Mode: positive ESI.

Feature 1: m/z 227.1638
93.0698  1298 (C7H9+ loss of C6H14O3)
109.1011  10000 (C8H13+ loss of C5H10O3)
121.1010  1459 (C9H13+ loss of C4H10O3)
123.0804  2739 (C8H11O+ loss of C5H12O2)
127.1117  1595 (C8H15O+ loss of C5H8O2)
128.9504  2588
140.0468  1943
145.9296  3059
149.0596  1499
151.1112  3069 (C10H15O+ loss of C3H8O2)
155.0695  1792 (C8H11O3+ loss of C5H12)
163.9401  2878
167.0702  5293
173.1325  1467 (C13H17+ loss of 3 H2O)
177.0544  1769
181.0492  3252
209.0803  2125
209.1532  2372 (C13H21O2+ loss of H2O)
Result: Ion C13H23O3+, likely [M+H]+ of C13H22O3; structure open. Estimated probability 0.80. RT 8.1 min.

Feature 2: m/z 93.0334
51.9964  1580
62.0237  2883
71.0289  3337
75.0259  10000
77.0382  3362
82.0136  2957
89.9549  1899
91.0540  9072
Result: Ion formula C6H5O+; adduct and structure open. This ion alone may not settle the call. Some main peaks are unassigned, so the spectrum may be mixed. RT 8.2 min.

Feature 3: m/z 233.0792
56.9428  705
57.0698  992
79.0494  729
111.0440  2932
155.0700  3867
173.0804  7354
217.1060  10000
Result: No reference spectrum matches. No confident formula. Fragments with one fitting formula: 155.0700 C8H11O3+, 111.0440 C6H7O2+, 57.0698 C4H9+. RT 8.2 min.

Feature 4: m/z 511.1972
57.9859  395
71.0492  805 (C4H7O+)
77.9576  422
93.0698  1171 (C7H9+)
121.1011  3462 (C9H13+)
137.0596  3103 (C8H9O2+)
149.0957  844 (C10H13O+)
167.0702  10000 (C9H11O3+)
168.1790  550
181.0497  3345 (C9H9O4+)
265.0847  1039 (C17H13O3+)
297.1118  1167 (C18H17O4+)
361.4260  580
Result: Ion formula probably C28H31O9+. This scan alone may not settle the call. Estimated probability 0.78. RT 8.1 min.

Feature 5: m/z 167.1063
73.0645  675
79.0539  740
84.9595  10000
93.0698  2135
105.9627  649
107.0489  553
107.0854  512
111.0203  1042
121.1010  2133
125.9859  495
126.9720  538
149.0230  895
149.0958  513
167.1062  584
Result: Ion formula C10H15O2+; adduct and structure open. Some main peaks are unassigned, so the spectrum may be mixed. RT 8.1 min.

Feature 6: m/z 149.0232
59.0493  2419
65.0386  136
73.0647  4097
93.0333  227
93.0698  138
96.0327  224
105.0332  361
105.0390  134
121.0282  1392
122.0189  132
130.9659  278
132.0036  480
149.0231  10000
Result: Ion formula probably C8H5O3+. This scan alone may not settle the call. RT 8.2 min.

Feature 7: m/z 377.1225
88.9911  697
92.8698  657
149.0595  3281 (C9H9O2+)
167.0705  3318 (C9H11O3+)
175.0747  10000 (C11H11O2+)
177.9436  1014
193.0504  2578
193.0850  1454 (C11H13O3+ loss of C8H8O5)
200.9996  1242
206.0563  1370 (C11H10O4+•)
225.1132  1020
280.2474  1333
342.9677  1148
Result: Ion formula probably C19H21O8+. Estimated probability 0.85. RT 8.2 min.

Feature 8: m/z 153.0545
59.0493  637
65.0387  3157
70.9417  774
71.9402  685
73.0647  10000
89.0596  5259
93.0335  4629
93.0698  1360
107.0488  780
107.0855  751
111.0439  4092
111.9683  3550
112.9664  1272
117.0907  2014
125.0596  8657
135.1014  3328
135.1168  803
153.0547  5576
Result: Ion formula C8H9O3+; adduct and structure open. Possibly formed in the source. RT 8.1 min.

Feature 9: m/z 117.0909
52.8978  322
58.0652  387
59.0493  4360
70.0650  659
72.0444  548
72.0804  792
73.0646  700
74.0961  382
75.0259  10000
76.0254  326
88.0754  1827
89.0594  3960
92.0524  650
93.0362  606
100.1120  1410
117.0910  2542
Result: Ion formula C6H13O2+; adduct and structure open. This scan alone may not settle the call. RT 8.2 min.

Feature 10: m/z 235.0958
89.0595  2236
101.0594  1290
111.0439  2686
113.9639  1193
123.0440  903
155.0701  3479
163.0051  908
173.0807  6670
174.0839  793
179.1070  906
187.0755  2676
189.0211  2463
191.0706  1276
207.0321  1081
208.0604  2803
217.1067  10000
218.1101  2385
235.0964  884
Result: Ion formula C13H15O4+; adduct and structure open. This scan alone may not settle the call. RT 8.1 min.

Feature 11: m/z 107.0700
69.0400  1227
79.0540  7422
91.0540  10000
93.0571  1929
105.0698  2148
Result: Ion formula C4H11O3+; adduct and structure open. This scan alone may not settle the call. Some main peaks are unassigned, so the spectrum may be mixed. RT 8.1 min.

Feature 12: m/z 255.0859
130.0136  1064
151.0390  10000 (C8H7O3+ loss of C4H8O3)
196.8018  1320
211.1065  1327
Result: Ion formula probably C12H15O6+. Estimated probability 0.71. RT 8.2 min.
Chance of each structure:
  2,3,4-trihydroxybutyl 2,4-dihydroxy-6-methylbenzoate, Cc1cc(O)cc(O)c1C(=O)OCC(O)C(O)CO as [M+H-H2O]+: 0.15
  Penicimenolidyu A, COC(=O)CCOC(=O)c1c(C)cc(O)cc1O as [M+H]+: 0.05
  Hydrofurylmontagnetol, Cc1cc(O)cc(O)c1C(=O)OC1COCC1O as [M+H]+: 0.04
  something else: 0.76

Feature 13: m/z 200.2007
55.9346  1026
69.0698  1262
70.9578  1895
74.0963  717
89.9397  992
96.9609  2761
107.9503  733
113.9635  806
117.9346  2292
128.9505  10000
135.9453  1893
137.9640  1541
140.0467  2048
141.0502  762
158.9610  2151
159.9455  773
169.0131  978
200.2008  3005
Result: Ion formula probably C12H26NO+. This scan alone may not settle the call. Some main peaks are unassigned, so the spectrum may be mixed. RT 8.1 min.

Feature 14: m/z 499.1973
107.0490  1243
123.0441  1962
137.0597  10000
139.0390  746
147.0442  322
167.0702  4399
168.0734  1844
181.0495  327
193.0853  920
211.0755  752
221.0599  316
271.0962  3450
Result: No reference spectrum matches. Formula candidates: C28H27N4O5+ 0.14. Fragments with one fitting formula: 139.0390 C7H7O3+, 137.0597 C8H9O2+, 123.0441 C7H7O2+, 107.0490 C7H7O+. RT 8.1 min.

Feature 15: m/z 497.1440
123.0438  4771 (C7H7O2+)
137.0231  458 (C7H5O3+)
139.0387  1202 (C7H7O3+)
163.0383  483 (C9H7O3+)
167.0700  10000 (C9H11O3+)
168.0738  368
181.0488  500 (C9H9O4+)
191.0702  353
193.0854  1104 (C11H13O3+)
263.0703  331
271.0594  470 (C15H11O5+)
275.0894  419
279.0652  453 (C17H11O4+)
295.0605  422 (C17H11O5+)
297.0759  372
309.0747  587 (C18H13O5+ loss of C8H12O5)
327.0851  312
328.0922  310
Result: Ion formula probably C26H25O10+. Estimated probability 0.51. RT 8.2 min.

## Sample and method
Organisms in the study include: Bacteria, Fungi
MS platform: Q Exactive Plus
Preparation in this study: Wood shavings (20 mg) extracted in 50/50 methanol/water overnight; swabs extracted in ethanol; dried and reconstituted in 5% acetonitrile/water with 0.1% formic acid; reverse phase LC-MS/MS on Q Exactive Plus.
Sample metadata: extract: 50% methanol soak; material: wood shavings extract; method: reverse phase LC-MS/MS, Q Exactive Plus
Project: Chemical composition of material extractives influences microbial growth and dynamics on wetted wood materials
Keywords: metabolomics, built environment, wood
MassIVE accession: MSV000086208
